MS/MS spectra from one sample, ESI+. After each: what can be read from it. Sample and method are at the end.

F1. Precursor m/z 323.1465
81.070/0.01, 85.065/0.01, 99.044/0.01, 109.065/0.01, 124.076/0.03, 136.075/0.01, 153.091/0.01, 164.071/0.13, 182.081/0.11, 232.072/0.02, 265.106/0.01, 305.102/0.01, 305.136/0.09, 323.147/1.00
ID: Composition C15H24NaO6+; not identified further. A better scan would help confirm this. Retention 2.6 min.

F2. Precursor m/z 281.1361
95.049/0.01 <C6H7O+>, 99.044/0.02 <C5H7O2+>, 107.086/0.01 <C8H11+>, 109.065/0.01 <C7H9O+>, 127.112/0.01 <C8H15O+>, 135.080/0.01 <C9H11O+>, 139.037/0.13 <C5H8NaO3+>, 149.096/0.01 <C10H13O+>, 163.074/0.01, 165.089/0.14 <C8H14NaO2+>, 195.102/0.02 <C11H15O3+>, 223.095/0.01, 263.128/0.02, 281.136/1.00 <C13H22NaO5+ (precursor)>
ID: C13H22NaO5+; most likely C13H22O5 as [M+Na]+. No structure assigned. Retention 2.6 min.

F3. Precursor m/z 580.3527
59.050/0.03, 69.034/0.03, 73.029/0.05 <C3H5O2+>, 73.065/0.05 <C4H9O+>, 87.044/1.00 <C4H7O2+>, 89.060/0.41 <C4H9O2+>, 95.049/0.04 <C6H7O+>, 113.060/0.22 <C6H9O2+>, 117.091/0.03, 131.070/0.08 <C6H11O3+>, 133.086/0.23 <C6H13O3+>, 157.087/0.04, 175.096/0.03, 177.112/0.05 <C8H17O4+>
ID: Best ion formula, uncertain: C24H54NO14+. Likely class: Organooxygen compounds. Retention 2.6 min.
Chance of each structure for C24H50O14 [M+NH4]+: OCCOCCOCCOCCOCCOCCOCCOCCOCCOCCOCCOCCOO 0.20; OCCOCCOCCOCCOCCOCCOOCCOCCOCCOCCOCCOCCO 0.04; other 0.76

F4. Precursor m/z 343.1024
69.034/0.04, 81.034/0.13 <C5H5O+>, 85.029/0.04 <C4H5O2+>, 97.029/0.02, 99.044/0.02, 109.029/0.07 <C6H5O2+>, 123.044/0.02, 127.039/0.02, 140.047/0.06, 155.070/0.06 <C8H11O3+>, 171.065/0.02, 181.050/1.00 <C9H9O4+>, 199.060/0.05 <C9H11O5+>, 325.092/0.11 <C15H17O8+>
ID: [M+H-H2O]+ of C15H20O10; a weak lead is COc1cc(C(=O)OCC2OC(O)C(O)C(O)C2O)cc(OC)c1O or something close to it. Likely class: Tannins. Retention 2.6 min.
Chance of each structure for C15H20O10 [M+H-H2O]+: COc1cc(C(=O)OCC2OC(O)C(O)C(O)C2O)cc(OC)c1O 0.59; Benzoic acid + 1O, 2MeO, O-Hex, COc1cc(C(=O)OC2OC(CO)C(O)C(O)C2O)cc(OC)c1O 0.05; other 0.36

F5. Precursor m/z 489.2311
56.046/0.01, 122.090/0.02, 181.050/0.10 <C9H9O4+>, 210.233/0.02, 333.081/0.03, 335.095/0.10 <C11H20NaO10+>, 489.231/1.00 <C21H38NaO11+ (precursor)>
ID: Best ion formula, uncertain: C21H38NaO11+. Retention 2.7 min.
Chance of each structure for C21H38O11 [M+Na]+: CC(=CCOC1OC(COC2OCC(O)C(O)C2O)C(O)C(O)C1O)CCCC(C)(C)O 0.11; CC(=CCOC1OC(COC2OC(CO)C(O)C2O)C(O)C(O)C1O)CCCC(C)(C)O 0.05; other 0.84

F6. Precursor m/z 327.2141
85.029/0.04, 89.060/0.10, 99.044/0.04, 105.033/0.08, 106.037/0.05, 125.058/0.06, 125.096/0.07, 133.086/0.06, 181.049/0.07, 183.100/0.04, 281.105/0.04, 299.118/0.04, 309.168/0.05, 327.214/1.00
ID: Fragments with one fitting formula: 133.086 C6H13O3+, 125.096 C8H13O+, 99.044 C5H7O2+, 89.060 C4H9O2+, 85.029 C4H5O2+. Possible markers: 133.086 (polyethylene glycol unit), 89.060 (polyethylene glycol unit). Retention 2.7 min.

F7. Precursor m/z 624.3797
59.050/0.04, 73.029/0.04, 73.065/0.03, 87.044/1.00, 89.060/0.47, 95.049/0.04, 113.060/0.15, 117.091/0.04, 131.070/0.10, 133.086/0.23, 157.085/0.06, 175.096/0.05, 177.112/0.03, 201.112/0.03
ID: Fragments with one fitting formula: 133.086 C6H13O3+, 131.070 C6H11O3+, 113.060 C6H9O2+, 89.060 C4H9O2+, 87.044 C4H7O2+. Possible markers: 133.086 (polyethylene glycol unit), 89.060 (polyethylene glycol unit). Retention 2.7 min.

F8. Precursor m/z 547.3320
73.065/0.02, 87.044/0.10 <C4H7O2+>, 89.060/1.00 <C4H9O2+>, 107.070/0.01, 117.091/0.01, 131.070/0.03, 133.086/0.47 <C6H13O3+>, 175.096/0.01, 177.112/0.10 <C8H17O4+>, 221.139/0.01
ID: [M+H]+ of C24H50O13; best candidate, uncertain: dodecaethylene glycol, OCCOCCOCCOCCOCCOCCOCCOCCOCCOCCOCCOCCO. Likely class: Organooxygen compounds. Retention 2.7 min.
Chance of each structure for C24H50O13 [M+H]+: dodecaethylene glycol, OCCOCCOCCOCCOCCOCCOCCOCCOCCOCCOCCOCCO 0.60; other 0.40

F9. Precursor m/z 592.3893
73.065/0.01, 87.044/0.10 <C4H7O2+>, 89.060/1.00 <C4H9O2+>, 107.070/0.02, 117.091/0.01, 131.070/0.04, 133.086/0.68 <C6H13O3+>, 175.097/0.03, 177.112/0.22 <C8H17O4+>, 221.139/0.03, 283.174/0.01, 547.333/0.04, 592.389/0.03 <C26H58NO13+ (precursor)>
ID: C26H58NO13+; most likely C26H54O13 as [M+NH4]+. No structure assigned. Likely class: Organooxygen compounds. Retention 2.7 min.
Chance of each structure for C26H54O13 [M+NH4]+: CCOCCOCCOCCOCCOCCOCCOCCOCCOCCOCCOCCOCCO 0.43; OCCOCCOCCOCCOCCOCCCCOCCOCCOCCOCCOCCOCCO 0.05; other 0.52

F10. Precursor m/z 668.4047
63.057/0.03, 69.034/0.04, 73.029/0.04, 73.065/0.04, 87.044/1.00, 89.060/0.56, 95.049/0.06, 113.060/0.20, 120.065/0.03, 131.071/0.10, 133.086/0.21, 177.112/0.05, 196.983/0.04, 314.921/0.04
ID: Fragments with one fitting formula: 133.086 C6H13O3+, 131.071 C6H11O3+, 113.060 C6H9O2+, 95.049 C6H7O+, 89.060 C4H9O2+, 87.044 C4H7O2+. Possible markers: 133.086 (polyethylene glycol unit), 89.060 (polyethylene glycol unit). Retention 2.8 min.

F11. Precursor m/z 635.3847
73.065/0.02, 87.044/0.15 <C4H7O2+>, 89.060/1.00 <C4H9O2+ (piece *CCOCCO)>, 107.071/0.02, 117.091/0.02, 131.070/0.03, 133.086/0.54 <C6H13O3+ (piece *CCOCCOCCO)>, 175.096/0.01, 177.112/0.11 <C8H17O4+ (piece *CCOCCOCCOCCO)>, 221.138/0.01
ID: Likely HO-PEG14-OH, OCCOCCOCCOCCOCCOCCOCCOCCOCCOCCOCCOCCOCCOCCO (C28H58O15, [M+H]+). Likely class: Organooxygen compounds. Retention 2.9 min.
Chance of each structure for C28H58O15 [M+H]+: HO-PEG14-OH, OCCOCCOCCOCCOCCOCCOCCOCCOCCOCCOCCOCCOCCOCCO 0.83; other 0.17

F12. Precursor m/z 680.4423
73.065/0.02, 87.044/0.12 <C4H7O2+>, 89.060/1.00 <C4H9O2+>, 103.039/0.03, 107.070/0.04 <C4H11O3+>, 117.091/0.02, 131.070/0.05 <C6H11O3+>, 133.086/0.64 <C6H13O3+>, 175.097/0.02, 177.112/0.19 <C8H17O4+>, 219.121/0.01, 221.139/0.02, 571.525/0.01, 635.398/0.02
ID: C30H66NO15+; most likely C30H62O15 as [M+NH4]+. No structure assigned. Likely class: Organooxygen compounds. Retention 2.9 min.
Chance of each structure for C30H62O15 [M+NH4]+: CCOCCOCCOCCOCCOCCOCCOCCOCCOCCOCCOCCOCCOCCOCCO 0.43; OCCOCCOCCOCCOCCOCCOCCCCOCCOCCOCCOCCOCCOCCOCCO 0.17; other 0.40

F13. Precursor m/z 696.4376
73.065/0.02, 87.044/0.16 <C4H7O2+>, 89.060/1.00 <C4H9O2+ (piece *CCOCCO)>, 107.070/0.02, 117.091/0.02, 131.070/0.04 <C6H11O3+>, 133.086/0.55 <C6H13O3+ (piece *CCOCCOCCO)>, 175.096/0.02, 177.112/0.13 <C8H17O4+ (piece *CCOCCOCCOCCO)>, 221.138/0.02
ID: Likely HO-PEG15-OH, OCCOCCOCCOCCOCCOCCOCCOCCOCCOCCOCCOCCOCCOCCOCCO (C30H62O16, [M+NH4]+). Likely class: Organooxygen compounds. Retention 2.9 min.
Chance of each structure for C30H62O16 [M+NH4]+: HO-PEG15-OH, OCCOCCOCCOCCOCCOCCOCCOCCOCCOCCOCCOCCOCCOCCOCCO 0.89; other 0.11

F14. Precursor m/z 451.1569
55.055/0.01, 57.034/0.03 <C3H5O+>, 67.055/0.03 <C5H7+>, 69.070/0.05 <C5H9+>, 71.050/0.02, 81.070/0.02 <C6H9+>, 83.086/0.06 <C6H11+>, 85.065/0.02, 109.101/0.27 <C8H13+>, 125.096/0.03 <C8H13O+>, 127.112/0.46 <C8H15O+>, 137.060/0.15 <C8H9O2+>, 285.113/0.02 <C17H17O4+>, 451.158/1.00 <C20H28NaO10+ (precursor)>
ID: Best ion formula, uncertain: C20H28NaO10+. A better scan would help confirm this. Retention 2.9 min.

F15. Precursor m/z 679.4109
73.065/0.03, 87.044/0.17 <C4H7O2+>, 89.060/1.00 <C4H9O2+ (piece *CCOCCO)>, 107.070/0.03, 117.091/0.01, 131.070/0.04 <C6H11O3+>, 133.086/0.50 <C6H13O3+ (piece *CCOCCOCCO)>, 175.097/0.02, 177.112/0.11 <C8H17O4+ (piece *CCOCCOCCOCCO)>, 221.138/0.01
ID: Likely HO-PEG15-OH, OCCOCCOCCOCCOCCOCCOCCOCCOCCOCCOCCOCCOCCOCCOCCO (C30H62O16, [M+H]+). Likely class: Organooxygen compounds. Retention 2.9 min.
Chance of each structure for C30H62O16 [M+H]+: HO-PEG15-OH, OCCOCCOCCOCCOCCOCCOCCOCCOCCOCCOCCOCCOCCOCCOCCO 0.86; other 0.14

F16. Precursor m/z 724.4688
69.896/0.02, 73.065/0.02, 87.044/0.20 <C4H7O2+>, 89.060/1.00 <C4H9O2+>, 90.063/0.10, 103.039/0.03, 117.091/0.03, 131.070/0.05 <C6H11O3+>, 133.086/0.48 <C6H13O3+>, 134.089/0.08, 175.096/0.03, 177.113/0.09 <C8H17O4+>, 178.115/0.03, 373.928/0.02
ID: Best ion formula, uncertain: C32H70NO16+. Retention 2.9 min.
Chance of each structure for C32H66O16 [M+NH4]+: OCCOCCOCCOCCOCCOCCOCCOCCCCOCCOCCOCCOCCOCCOCCOCCO (in silico) 0.11; CCOCCOCCOCCOCCOCCOCCOCCOCCOCCOCCOCCOCCOCCOCCOCCO 0.04; other 0.85

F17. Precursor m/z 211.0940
81.070/0.04 <C6H9+>, 95.085/0.07 <C7H11+>, 99.044/0.05 <C5H7O2+>, 107.086/0.07 <C8H11+>, 109.065/0.04 <C7H9O+>, 109.101/0.17 <C8H13+>, 119.085/0.06 <C9H11+>, 133.101/0.07, 135.117/0.13, 137.096/0.04 <C9H13O+>, 151.112/0.05, 175.148/0.06, 193.121/0.05, 211.094/1.00 <C9H16NaO4+ (precursor)>
ID: C9H16NaO4+; most likely C9H16O4 as [M+Na]+. No structure assigned. Retention 2.9 min.
Chance of each structure for C9H16O4 [M+Na]+: Azelaic acid, O=C(O)CCCCCCCC(=O)O 0.11; 4,6-dihydroxy-3,5,7-trimethyloxepan-2-one, CC1OC(=O)C(C)C(O)C(C)C1O 0.04; other 0.85

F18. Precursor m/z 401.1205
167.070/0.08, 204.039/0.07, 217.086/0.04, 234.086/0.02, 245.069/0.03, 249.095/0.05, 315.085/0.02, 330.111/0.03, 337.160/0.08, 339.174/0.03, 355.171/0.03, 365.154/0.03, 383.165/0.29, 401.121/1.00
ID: Best ion formula, uncertain: C19H22NaO8+. A better scan would help confirm this. Retention 3.0 min.

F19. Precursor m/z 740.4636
73.065/0.03, 87.044/0.18 <C4H7O2+>, 89.060/1.00 <C4H9O2+ (piece *CCOCCO)>, 107.070/0.02, 117.091/0.02, 131.070/0.05 <C6H11O3+>, 133.086/0.59 <C6H13O3+ (piece *CCOCCOCCO)>, 175.097/0.03, 177.112/0.15 <C8H17O4+ (piece *CCOCCOCCOCCO)>, 221.138/0.02
ID: Likely HO-PEG16-OH, OCCOCCOCCOCCOCCOCCOCCOCCOCCOCCOCCOCCOCCOCCOCCOCCO (C32H66O17, [M+NH4]+). Likely class: Organooxygen compounds. Retention 3.0 min.
Chance of each structure for C32H66O17 [M+NH4]+: HO-PEG16-OH, OCCOCCOCCOCCOCCOCCOCCOCCOCCOCCOCCOCCOCCOCCOCCOCCO 0.84; other 0.16

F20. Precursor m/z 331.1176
123.044/1.00 <C7H7O2+>, 131.049/0.06 <C9H7O+>, 149.060/0.15 <C9H9O2+>, 163.075/0.03, 165.055/0.02, 191.070/0.05 <C11H11O3+>, 209.081/0.12 <C11H13O4+>, 231.081/0.02, 249.091/0.04, 259.076/0.02, 277.086/0.08 <C18H13O3+>, 295.096/0.07 <C18H15O4+>, 313.107/0.06 <C18H17O5+>, 331.116/0.09 <C18H19O6+ (precursor)>
ID: [M+H]+ of C18H18O6; best candidate, uncertain: 3,4-bis[(3,4-dihydroxyphenyl)methyl]oxolan-2-one, O=C1OCC(Cc2ccc(O)c(O)c2)C1Cc1ccc(O)c(O)c1. Retention 3.0 min.
Chance of each structure for C18H18O6 [M+H]+: 3,4-bis[(3,4-dihydroxyphenyl)methyl]oxolan-2-one, O=C1OCC(Cc2ccc(O)c(O)c2)C1Cc1ccc(O)c(O)c1 0.54; 4,4-bis[(3,4-dihydroxyphenyl)methyl]oxolan-2-one, O=C1CC(Cc2ccc(O)c(O)c2)(Cc2ccc(O)c(O)c2)CO1 0.06; other 0.40

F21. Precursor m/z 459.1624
87.044/0.03, 89.060/0.69 <C4H9O2+>, 107.049/0.03, 107.070/0.04 <C4H11O3+>, 133.086/0.40 <C6H13O3+>, 137.060/0.07 <C8H9O2+>, 177.112/0.08 <C8H17O4+>, 179.143/0.03, 217.048/0.06 <C10H10NaO4+>, 232.071/1.00 <C11H13NaO4+•>, 301.181/0.02, 307.088/0.03, 322.107/0.09, 459.163/0.89 <C22H28NaO9+ (precursor)>
ID: [M+Na]+ of C22H28O9; best candidate, uncertain: COc1cc(C(O)C(CO)Oc2c(OC)cc(C=CCO)cc2OC)cc(OC)c1O. Retention 3.0 min.
Chance of each structure for C22H28O9 [M+Na]+: COc1cc(C(O)C(CO)Oc2c(OC)cc(C=CCO)cc2OC)cc(OC)c1O 0.52; other 0.48

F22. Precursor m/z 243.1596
71.049/0.61 <C4H7O+>, 73.029/0.62 <C3H5O2+>, 73.065/0.37 <C4H9O+>, 80.055/0.34, 89.060/0.31 <C4H9O2+>, 93.070/0.29 <C7H9+>, 95.085/0.22 <C7H11+>, 97.065/0.32 <C6H9O+>, 99.081/0.48 <C6H11O+>, 165.128/0.21 <C11H17O+>, 172.087/1.00, 183.138/0.51 <C11H19O2+>, 200.082/0.22, 216.077/0.90
ID: C13H23O4+; most likely C13H22O4 as [M+H]+. No structure assigned. A better scan would help confirm this. Retention 3.0 min.

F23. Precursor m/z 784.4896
73.029/0.01, 73.065/0.03, 87.044/0.18 <C4H7O2+>, 89.060/1.00 <C4H9O2+ (piece *CCOCCO)>, 107.070/0.03, 113.060/0.01, 117.091/0.02, 131.070/0.06 <C6H11O3+>, 133.086/0.59 <C6H13O3+ (piece *CCOCCOCCO)>, 175.096/0.04, 177.112/0.15 <C8H17O4+ (piece *CCOCCOCCOCCO)>, 219.122/0.01, 221.140/0.01
ID: Likely HO-PEG17-OH, OCCOCCOCCOCCOCCOCCOCCOCCOCCOCCOCCOCCOCCOCCOCCOCCOCCO (C34H70O18, [M+NH4]+). Retention 3.0 min.
Chance of each structure for C34H70O18 [M+NH4]+: HO-PEG17-OH, OCCOCCOCCOCCOCCOCCOCCOCCOCCOCCOCCOCCOCCOCCOCCOCCOCCO 0.87; other 0.13

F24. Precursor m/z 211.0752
55.018/0.02 <C3H3O+>, 98.984/0.03, 99.044/0.03, 105.034/0.23 <C7H5O+>, 149.060/0.30, 153.070/0.04 <C12H9+>, 153.091/0.02, 155.086/0.11 <C12H11+>, 165.070/0.10 <C13H9+>, 168.057/0.03, 181.065/0.05 <C13H9O+>, 183.080/0.20 <C13H11O+>, 193.065/0.04 <C14H9O+>, 211.075/1.00 <C14H11O2+ (precursor)>
ID: Composition C14H11O2+; not identified further. May be an in-source fragment. Retention 3.0 min.

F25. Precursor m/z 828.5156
73.065/0.02, 87.044/0.24 <C4H7O2+>, 89.060/1.00 <C4H9O2+ (piece *CCOCCO)>, 107.070/0.02, 113.060/0.02, 117.091/0.04, 131.070/0.05 <C6H11O3+>, 133.086/0.61 <C6H13O3+ (piece *CCOCCOCCO)>, 175.097/0.03, 177.112/0.16 <C8H17O4+ (piece *CCOCCOCCOCCO)>, 221.138/0.01, 283.178/0.01, 632.138/0.02, 676.926/0.01
ID: Likely OCCOCCOCCOCCOCCOCCOCCOCCOCCOCCOCCOCCOCCOCCOCCOCCOCCOCCO (C36H74O19, [M+NH4]+). Likely class: Organooxygen compounds. Retention 3.1 min.
Chance of each structure for C36H74O19 [M+NH4]+: OCCOCCOCCOCCOCCOCCOCCOCCOCCOCCOCCOCCOCCOCCOCCOCCOCCOCCO 0.70; other 0.30

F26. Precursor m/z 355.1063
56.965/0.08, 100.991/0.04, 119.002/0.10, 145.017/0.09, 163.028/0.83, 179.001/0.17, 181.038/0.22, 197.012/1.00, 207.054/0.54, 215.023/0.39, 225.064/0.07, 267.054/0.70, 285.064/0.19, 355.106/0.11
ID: Reads as metal adduct ion. Retention 3.1 min.

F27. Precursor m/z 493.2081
69.070/0.18 <C5H9+>, 109.101/0.23 <C8H13+>, 127.112/0.52 <C8H15O+>, 167.104/0.44 <C8H16NaO2+>, 185.115/0.50 <C8H18NaO3+>, 202.962/0.47 <C4H4NaO6S+>, 220.973/1.00 <C4H6NaO7S+>, 249.110/0.52, 251.126/0.17 <C12H20NaO4+>, 267.121/0.32, 331.083/0.30 <C12H20NaO7S+>, 347.077/0.17 <C12H20NaO8S+>, 365.088/0.19 <C12H22NaO9S+>, 475.196/0.10 <C20H36NaO9S+>
ID: C20H38NaO10S+; most likely C20H38O10S as [M+Na]+. No structure assigned. Retention 3.1 min.

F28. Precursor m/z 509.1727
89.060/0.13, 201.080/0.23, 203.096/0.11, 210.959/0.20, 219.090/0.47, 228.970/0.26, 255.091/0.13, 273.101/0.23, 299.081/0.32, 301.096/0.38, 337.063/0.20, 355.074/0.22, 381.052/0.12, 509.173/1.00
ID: Reads as metal adduct ion. Retention 3.1 min.

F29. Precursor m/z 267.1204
93.070/0.02 <C7H9+>, 99.044/0.05 <C5H7O2+>, 107.086/0.03 <C8H11+>, 109.065/0.03 <C7H9O+>, 121.065/0.03 <C8H9O+>, 123.080/0.03 <C8H11O+>, 125.060/0.02 <C7H9O2+>, 151.075/0.03 <C9H11O2+>, 181.122/0.03 <C11H17O2+>, 209.118/0.04 <C12H17O3+>, 231.138/0.03, 249.148/0.06, 249.197/0.07, 267.120/1.00 <C12H20NaO5+ (precursor)>
ID: C12H20NaO5+; most likely C12H20O5 as [M+Na]+. No structure assigned. Retention 3.2 min.

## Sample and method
Source: Homo sapiens
Instrument: Q Exactive
Study design: Swab samples from skin, nasal cavity, saliva and stool of a single patient with a Staphylococcus aureus device infection were profiled by untargeted metabolomics during bacteriophage therapy added to antibiotics. The design follows the patient over time to see whether metabolite profiles change during therapy.
Run details: treatment: bacteriophage therapy with antibiotics; clinical group: Staphylococcus aureus device infection; extract: ethanol-water (9:1); time: day 2; material: feces swab; method: C18 reverse phase, positive ESI, Q Exactive
Title: Bacteriophage
